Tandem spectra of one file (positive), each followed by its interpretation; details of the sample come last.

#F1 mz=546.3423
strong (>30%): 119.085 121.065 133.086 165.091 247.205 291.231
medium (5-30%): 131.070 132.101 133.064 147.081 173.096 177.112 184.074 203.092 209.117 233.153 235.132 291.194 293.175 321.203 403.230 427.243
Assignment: Formula candidates: C31H48NO7+ (93% of fragment height). Assuming C31H48NO7+: fragments: 293.175 C17H25O4+, 291.231 C19H31O2+, 291.194 C18H27O3+, 247.205 C17H27O+, 235.132 C14H19O3+, 233.153 C15H21O2+, 209.117 C12H17O3+, 203.092 C9H15O5+, 173.096 C12H13O+, 165.091 C10H13O2+, 147.081 C10H11O+, 133.064 C9H9O+, 132.101 C6H14NO2+, 131.070 C6H11O3+, 121.065 C8H9O+, 119.085 C9H11+. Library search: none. RT = 10.7 min

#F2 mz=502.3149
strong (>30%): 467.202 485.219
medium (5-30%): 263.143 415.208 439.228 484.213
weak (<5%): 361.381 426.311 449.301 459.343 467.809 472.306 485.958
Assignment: The ion is C29H44NO6+. This scan alone may not settle the call. Some main peaks are unassigned, so the spectrum may be mixed. RT = 10.0 min

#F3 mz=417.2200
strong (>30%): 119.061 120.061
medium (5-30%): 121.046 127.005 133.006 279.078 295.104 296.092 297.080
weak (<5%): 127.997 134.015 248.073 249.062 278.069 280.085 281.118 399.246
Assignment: Tentative composition C23H33N2O3S+. This scan alone may not settle the call. RT = 10.0 min

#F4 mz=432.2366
strong (>30%): 415.210 [C24H31O6+ loss of NH3]
medium (5-30%): 119.068 135.005 136.003 235.068 297.113 298.190 414.132
weak (<5%): 120.052 280.175 397.211 416.228
Assignment: Tentative composition C24H34NO6+. (p = 0.55). RT = 10.0 min

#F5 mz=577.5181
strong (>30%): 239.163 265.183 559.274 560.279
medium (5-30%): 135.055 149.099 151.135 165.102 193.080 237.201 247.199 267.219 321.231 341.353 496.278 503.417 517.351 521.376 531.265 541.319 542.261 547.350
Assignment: The ion is C37H69O4+. This scan alone may not settle the call. Some main peaks are unassigned, so the spectrum may be mixed. RT = 10.5 min

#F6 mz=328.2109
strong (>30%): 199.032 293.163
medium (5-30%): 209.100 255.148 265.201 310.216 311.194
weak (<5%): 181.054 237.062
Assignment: Tentative composition C17H30NO5+. This scan alone may not settle the call. Some main peaks are unassigned, so the spectrum may be mixed. RT = 10.1 min

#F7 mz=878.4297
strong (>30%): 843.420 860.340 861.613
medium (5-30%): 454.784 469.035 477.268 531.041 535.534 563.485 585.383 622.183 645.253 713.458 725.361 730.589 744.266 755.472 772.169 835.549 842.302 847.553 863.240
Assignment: Tentative composition C48H64NO14+. Another ion of the same compound would help confirm this. Some main peaks are unassigned, so the spectrum may be mixed. RT = 10.0 min

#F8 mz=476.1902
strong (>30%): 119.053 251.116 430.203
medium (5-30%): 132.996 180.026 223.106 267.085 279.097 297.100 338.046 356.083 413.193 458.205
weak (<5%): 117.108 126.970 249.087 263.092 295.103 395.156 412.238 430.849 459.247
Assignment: Tentative composition C24H30NO9+. This scan alone may not settle the call. RT = 10.3 min

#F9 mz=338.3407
strong (>30%): 303.304 [C22H39+ loss of H2O + NH3] 321.315 [C22H41O+ loss of NH3] 338.341 [C22H44NO+ precursor]
medium (5-30%): 95.086 [C7H11+] 97.101 [C7H13+] 109.101 [C8H13+] 111.080 [C7H11O+] 111.117 [C8H15+] 114.091 [C6H12NO+] 121.101 [C9H13+] 123.117 [C9H15+] 128.107 [C7H14NO+] 135.117 [C10H15+] 142.122 [C8H16NO+] 149.132 [C11H17+] 163.148 [C12H19+] 177.164 [C13H21+] 221.151 222.155 249.146 250.149 301.213
Assignment: Tentatively the lipid FA 22:1 amide (C22H43NO, [M+H]+). (p = 0.62). RT = 9.9 min

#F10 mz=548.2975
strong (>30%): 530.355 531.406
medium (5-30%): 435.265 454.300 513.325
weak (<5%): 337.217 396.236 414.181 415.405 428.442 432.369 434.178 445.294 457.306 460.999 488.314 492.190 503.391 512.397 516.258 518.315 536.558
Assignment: Tentative composition C33H42NO6+. This scan alone may not settle the call. Some main peaks are unassigned, so the spectrum may be mixed. RT = 10.6 min

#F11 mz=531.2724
strong (>30%): 119.042 132.992 235.118 [C10H19O6+] 243.073 307.102 397.193 [C31H25+] 411.181 [C24H27O6+]
medium (5-30%): 217.060 237.123 247.096 [C14H15O4+] 261.071 279.088
weak (<5%): 151.040 157.024 187.065 199.079 205.042 229.095 245.102 [C11H17O6+] 253.095 277.057 295.065
Assignment: Tentative composition C33H39O6+. Another ion of the same compound would help confirm this. (p = 0.69). RT = 10.6 min

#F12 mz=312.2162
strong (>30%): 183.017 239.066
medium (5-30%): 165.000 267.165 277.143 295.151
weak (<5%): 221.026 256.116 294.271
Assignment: The ion is C17H30NO4+. This scan alone may not settle the call. Some main peaks are unassigned, so the spectrum may be mixed. RT = 10.3 min

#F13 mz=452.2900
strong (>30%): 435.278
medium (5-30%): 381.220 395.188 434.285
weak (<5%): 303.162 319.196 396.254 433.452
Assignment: Tentative composition C27H38N3O3+. This scan alone may not settle the call. Some main peaks are unassigned, so the spectrum may be mixed. RT = 10.8 min

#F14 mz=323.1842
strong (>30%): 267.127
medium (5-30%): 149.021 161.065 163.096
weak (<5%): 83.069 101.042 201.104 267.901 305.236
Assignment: Tentative composition C18H27O5+. This scan alone may not settle the call. Some main peaks are unassigned, so the spectrum may be mixed. RT = 10.7 min

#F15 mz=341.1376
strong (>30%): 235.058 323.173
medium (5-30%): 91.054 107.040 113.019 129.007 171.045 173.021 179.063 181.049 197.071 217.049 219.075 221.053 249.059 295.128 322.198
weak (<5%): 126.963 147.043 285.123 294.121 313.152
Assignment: Tentative composition C20H21O5+. RT = 10.3 min

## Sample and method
Source: Homo sapiens
Instrument: LTQ Orbitrap Velos
Preparation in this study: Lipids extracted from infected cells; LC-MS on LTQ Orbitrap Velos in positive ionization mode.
Run details: dose: MOI 5; time: 60 h post-infection; treatment: mock infection; material: cells; strain: 2B4; method: lipidomics, positive ionization, LTQ Orbitrap Velos
Data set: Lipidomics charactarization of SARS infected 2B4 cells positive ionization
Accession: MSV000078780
